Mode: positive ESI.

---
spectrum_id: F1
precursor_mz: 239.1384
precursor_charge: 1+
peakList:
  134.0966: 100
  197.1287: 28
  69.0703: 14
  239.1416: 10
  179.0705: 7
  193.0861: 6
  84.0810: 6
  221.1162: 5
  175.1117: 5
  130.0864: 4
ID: Ion C12H19N2O3+, likely [M+H]+ of C12H18N2O3; structure open. Likely class: Carboxylic acids and derivatives. A better scan would help confirm this. Observed at 2.5 min.
Possible structures for C12H18N2O3 [M+H]+ (probability): CC(=O)NC(CCCCn1cccc1)C(=O)O (in silico): 0.16; not listed: 0.84
Peak assignments: 69.0703: C5H9+; 84.0810: C5H10N+; 130.0864: C6H12NO2+; 134.0966: C9H12N+; 179.0705: C10H11O3+ loss of C2H8N2; 193.0861: C11H13O3+ loss of CH6N2; 197.1287: C10H17N2O2+ loss of C2H2O; 239.1416: C12H19N2O3+ (precursor)

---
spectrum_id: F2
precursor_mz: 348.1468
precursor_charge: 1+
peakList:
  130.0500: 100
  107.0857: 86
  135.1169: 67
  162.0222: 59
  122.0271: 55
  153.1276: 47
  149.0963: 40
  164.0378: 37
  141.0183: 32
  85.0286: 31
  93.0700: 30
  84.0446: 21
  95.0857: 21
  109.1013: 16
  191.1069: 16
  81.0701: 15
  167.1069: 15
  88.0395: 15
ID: Ion C15H26NO6S+, likely [M+H]+ of C15H25NO6S; structure open. A better scan would help confirm this. Observed at 2.5 min.
Peak assignments: 81.0701: C6H9+; 84.0446: C4H6NO+; 85.0286: C4H5O2+; 88.0395: C3H6NO2+; 93.0700: C7H9+; 95.0857: C7H11+; 107.0857: C8H11+; 109.1013: C8H13+; 122.0271: C3H8NO2S+; 130.0500: C5H8NO3+; 135.1169: C10H15+; 141.0183: C6H5O4+; 149.0963: C10H13O+; 153.1276: C10H17O+; 162.0222: C5H8NO3S+; 164.0378: C5H10NO3S+; 167.1069: C10H15O2+; 191.1069: C12H15O2+

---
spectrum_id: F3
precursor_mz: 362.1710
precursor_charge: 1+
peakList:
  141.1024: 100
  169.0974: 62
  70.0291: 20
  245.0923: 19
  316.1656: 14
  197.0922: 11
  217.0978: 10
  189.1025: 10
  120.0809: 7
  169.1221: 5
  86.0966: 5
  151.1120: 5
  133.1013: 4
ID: Composition C18H24N3O5+; not identified further. Likely class: Carboxylic acids and derivatives. A better scan would help confirm this. Observed at 2.5 min.
Possible structures for C18H23N3O5 [M+H]+ (probability): CC(C)C1N=C(O)C(CC(=O)NC(Cc2ccccc2)C(=O)O)N=C1O (in silico): 0.12; not listed: 0.88
Peak assignments: 70.0291: C3H4NO+; 86.0966: C5H12N+; 120.0809: C8H10N+; 133.1013: C10H13+; 141.1024: C7H13N2O+; 151.1120: C10H15O+; 169.0974: C8H13N2O2+; 169.1221: C10H17O2+; 189.1025: C11H13N2O+; 197.0922: C9H13N2O3+; 217.0978: C12H13N2O2+; 245.0923: C13H13N2O3+; 316.1656: C17H22N3O3+ loss of CH2O2

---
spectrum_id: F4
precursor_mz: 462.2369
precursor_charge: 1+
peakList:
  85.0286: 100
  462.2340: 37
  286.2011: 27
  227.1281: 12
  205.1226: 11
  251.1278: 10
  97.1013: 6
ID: Ion C21H36NO10+, likely [M+H]+ of C21H35NO10; structure open. Likely class: Fatty Acyls. Observed at 2.6 min.
Peak assignments: 85.0286: C4H5O2+; 97.1013: C7H13+; 205.1226: C13H17O2+; 227.1281: C12H19O4+; 251.1278: C14H19O4+; 286.2011: C15H28NO4+; 462.2340: C21H36NO10+ (precursor)

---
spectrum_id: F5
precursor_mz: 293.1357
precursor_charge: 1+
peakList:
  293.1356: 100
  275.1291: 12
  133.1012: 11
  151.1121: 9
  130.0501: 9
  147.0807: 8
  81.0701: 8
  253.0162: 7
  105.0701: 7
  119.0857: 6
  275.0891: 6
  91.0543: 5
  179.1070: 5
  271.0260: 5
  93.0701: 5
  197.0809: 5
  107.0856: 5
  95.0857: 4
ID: Ion C14H22NaO5+, likely [M+Na]+ of C14H22O5; structure open. A better scan would help confirm this. Observed at 2.6 min.
Peak assignments: 81.0701: C6H9+; 91.0543: C7H7+; 93.0701: C7H9+; 95.0857: C7H11+; 105.0701: C8H9+; 107.0856: C8H11+; 119.0857: C9H11+; 133.1012: C10H13+; 147.0807: C10H11O+; 151.1121: C10H15O+; 179.1070: C11H15O2+; 197.0809: C10H13O4+ loss of C4H9NaO; 293.1356: C14H22NaO5+ (precursor)

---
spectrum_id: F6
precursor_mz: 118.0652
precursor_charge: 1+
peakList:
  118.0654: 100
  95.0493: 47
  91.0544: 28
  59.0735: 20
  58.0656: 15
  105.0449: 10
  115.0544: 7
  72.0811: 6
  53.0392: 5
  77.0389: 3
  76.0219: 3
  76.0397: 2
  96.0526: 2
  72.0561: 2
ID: Composition C8H8N+; not identified further. Observed at 2.6 min.

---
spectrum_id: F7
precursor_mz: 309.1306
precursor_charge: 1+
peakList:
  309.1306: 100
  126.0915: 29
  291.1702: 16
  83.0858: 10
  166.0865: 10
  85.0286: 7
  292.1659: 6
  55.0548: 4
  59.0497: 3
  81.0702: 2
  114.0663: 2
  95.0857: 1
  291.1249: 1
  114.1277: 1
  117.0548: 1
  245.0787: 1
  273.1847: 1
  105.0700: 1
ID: Ion formula probably C14H22NaO6+. This ion alone may not settle the call. Observed at 2.6 min.

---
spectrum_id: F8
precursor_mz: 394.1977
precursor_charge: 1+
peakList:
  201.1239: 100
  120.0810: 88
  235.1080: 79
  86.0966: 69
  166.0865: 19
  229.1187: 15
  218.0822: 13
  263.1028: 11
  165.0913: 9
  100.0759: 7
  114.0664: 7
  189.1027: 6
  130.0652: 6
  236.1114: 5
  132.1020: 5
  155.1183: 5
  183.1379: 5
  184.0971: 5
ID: [M+H]+ of C19H27N3O6; a weak lead is Leu-Phe-Asp, CC(C)CC(N)C(=O)NC(Cc1ccccc1)C(=O)NC(CC(=O)O)C(=O)O or something close to it. Observed at 2.6 min.
Peak assignments: 86.0966: C5H12N+; 100.0759: C5H10NO+; 114.0664: C4H8N3O+; 120.0810: C8H10N+; 130.0652: C9H8N+; 132.1020: C6H14NO2+; 155.1183: C8H15N2O+; 165.0913: C10H13O2+; 166.0865: C9H12NO2+; 183.1379: C11H19O2+; 184.0971: C9H14NO3+; 189.1027: C11H13N2O+; 201.1239: C9H17N2O3+; 218.0822: C12H12NO3+; 229.1187: C10H17N2O4+; 235.1080: C12H15N2O3+; 263.1028: C13H15N2O4+

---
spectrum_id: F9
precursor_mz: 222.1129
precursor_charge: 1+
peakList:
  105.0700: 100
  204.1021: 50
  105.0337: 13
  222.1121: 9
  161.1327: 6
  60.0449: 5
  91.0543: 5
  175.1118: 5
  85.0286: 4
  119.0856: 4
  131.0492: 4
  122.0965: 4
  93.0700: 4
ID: Tentatively O=C(O)CCC(=O)NCCc1ccccc1 (C12H15NO3, [M+H]+). Observed at 2.6 min.
Possible structures for C12H15NO3 [M+H]+ (probability): O=C(O)CCC(=O)NCCc1ccccc1: 0.59; not listed: 0.41
Peak assignments: 60.0449: C2H6NO+; 85.0286: C4H5O2+; 91.0543: C7H7+; 93.0700: C7H9+; 105.0337: C7H5O+; 105.0700: C8H9+; 119.0856: C9H11+; 122.0965: C8H12N+; 131.0492: C9H7O+ loss of C3H9NO2; 204.1021: C12H14NO2+ loss of H2O; 222.1121: C12H16NO3+ (precursor)

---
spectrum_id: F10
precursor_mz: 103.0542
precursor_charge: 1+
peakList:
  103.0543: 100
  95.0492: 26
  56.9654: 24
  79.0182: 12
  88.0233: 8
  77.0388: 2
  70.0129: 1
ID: Composition C8H7+; not identified further. Possibly formed in the source. Observed at 2.6 min.

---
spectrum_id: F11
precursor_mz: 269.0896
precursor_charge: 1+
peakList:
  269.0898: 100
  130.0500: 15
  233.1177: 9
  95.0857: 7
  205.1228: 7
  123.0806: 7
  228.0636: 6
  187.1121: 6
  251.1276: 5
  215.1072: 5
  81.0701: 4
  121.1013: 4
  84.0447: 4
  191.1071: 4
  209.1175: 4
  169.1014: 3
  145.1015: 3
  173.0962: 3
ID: Ion C13H14N2NaO3+, likely [M+Na]+ of C13H14N2O3; structure open. A better scan would help confirm this. Observed at 2.6 min.
Possible structures for C13H14N2O3 [M+Na]+ (probability): Antineoplaston A10, O=C1CCC(NC(=O)Cc2ccccc2)C(=O)N1: 0.19; not listed: 0.81
Peak assignments: 81.0701: C6H9+; 84.0447: C4H6NO+; 95.0857: C7H11+; 121.1013: C9H13+; 123.0806: C8H11O+; 130.0500: C5H8NO3+; 145.1015: C11H13+; 173.0962: C12H13O+ loss of CHN2NaO2; 228.0636: C11H11NNaO3+ loss of C2H3N; 269.0898: C13H14N2NaO3+ (precursor)

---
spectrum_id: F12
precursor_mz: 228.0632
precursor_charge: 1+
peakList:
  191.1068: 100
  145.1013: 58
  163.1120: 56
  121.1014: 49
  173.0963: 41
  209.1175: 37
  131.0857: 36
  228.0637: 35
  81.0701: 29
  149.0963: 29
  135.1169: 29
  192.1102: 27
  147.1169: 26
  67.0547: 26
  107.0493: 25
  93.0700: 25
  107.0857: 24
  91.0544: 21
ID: Composition C11H11NNaO3+; not identified further. This ion alone may not settle the call. Some main peaks are unassigned, so the spectrum may be mixed. Observed at 2.6 min.

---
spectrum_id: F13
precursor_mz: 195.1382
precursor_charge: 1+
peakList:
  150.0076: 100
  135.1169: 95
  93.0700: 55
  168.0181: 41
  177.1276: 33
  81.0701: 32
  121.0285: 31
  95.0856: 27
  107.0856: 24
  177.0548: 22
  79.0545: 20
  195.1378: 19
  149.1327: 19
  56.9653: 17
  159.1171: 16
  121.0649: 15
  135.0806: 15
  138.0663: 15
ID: Composition C12H19O2+; not identified further. Possibly formed in the source. Observed at 2.7 min.
Peak assignments: 79.0545: C6H7+; 81.0701: C6H9+; 93.0700: C7H9+; 95.0856: C7H11+; 107.0856: C8H11+ loss of C4H8O2; 121.0649: C8H9O+ loss of C4H10O; 135.0806: C9H11O+ loss of C3H8O; 135.1169: C10H15+ loss of C2H4O2; 149.1327: C11H17+ loss of CH2O2; 159.1171: C12H15+ loss of 2 H2O; 177.1276: C12H17O+ loss of H2O; 195.1378: C12H19O2+ (precursor)

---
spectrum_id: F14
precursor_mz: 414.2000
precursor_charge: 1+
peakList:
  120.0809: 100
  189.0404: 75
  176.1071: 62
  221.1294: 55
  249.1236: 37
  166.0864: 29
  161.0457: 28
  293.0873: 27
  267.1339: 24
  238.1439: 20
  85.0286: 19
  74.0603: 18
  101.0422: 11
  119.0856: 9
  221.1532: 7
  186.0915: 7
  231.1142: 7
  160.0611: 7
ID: Ion formula probably C22H28N3O5+. A better scan would help confirm this. Observed at 2.7 min.
Possible structures for C22H27N3O5 [M+H]+ (probability): Phe-Thr-Phe, CC(O)C(NC(=O)C(N)Cc1ccccc1)C(=O)NC(Cc1ccccc1)C(=O)O: 0.33; not listed: 0.67
Peak assignments: 74.0603: C3H8NO+; 85.0286: C4H5O2+; 119.0856: C9H11+; 120.0809: C8H10N+; 160.0611: C6H10NO4+; 166.0864: C9H12NO2+; 176.1071: C11H14NO+; 186.0915: C12H12NO+; 221.1294: C12H17N2O2+; 221.1532: C14H21O2+; 231.1142: C13H15N2O2+; 238.1439: C13H20NO3+; 249.1236: C13H17N2O3+; 267.1339: C13H19N2O4+

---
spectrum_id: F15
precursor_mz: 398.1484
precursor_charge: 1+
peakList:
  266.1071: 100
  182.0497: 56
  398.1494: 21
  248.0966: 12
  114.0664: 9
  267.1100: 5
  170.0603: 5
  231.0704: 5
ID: Tentatively 2-Methylthioribosyl-trans-zeatin, CSc1nc(NCC=C(C)CO)c2ncn(C3OC(CO)C(O)C3O)c2n1 (C16H23N5O5S, [M+H]+). Observed at 2.7 min.
Possible structures for C16H23N5O5S [M+H]+ (probability): 2-Methylthioribosyl-trans-zeatin, CSc1nc(NCC=C(C)CO)c2ncn(C3OC(CO)C(O)C3O)c2n1: 0.70; not listed: 0.30
Peak assignments: 114.0664: C4H8N3O+; 182.0497: C6H8N5S+; 231.0704: C11H11N4S+; 266.1071: C11H16N5OS+; 398.1494: C16H24N5O5S+ (precursor)

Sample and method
Organism or sample type: Homo sapiens
Instrument: Q Exactive
Study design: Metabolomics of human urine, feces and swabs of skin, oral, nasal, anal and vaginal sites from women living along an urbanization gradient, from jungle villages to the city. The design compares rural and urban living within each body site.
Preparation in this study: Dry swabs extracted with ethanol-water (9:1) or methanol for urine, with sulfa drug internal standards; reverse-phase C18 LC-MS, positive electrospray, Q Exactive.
Extract: methanol
Clinical group: healthy
Material: urine
Method: C18 positive ESI, Q Exactive
Study: Amerindians UrbanizationGradient
MassIVE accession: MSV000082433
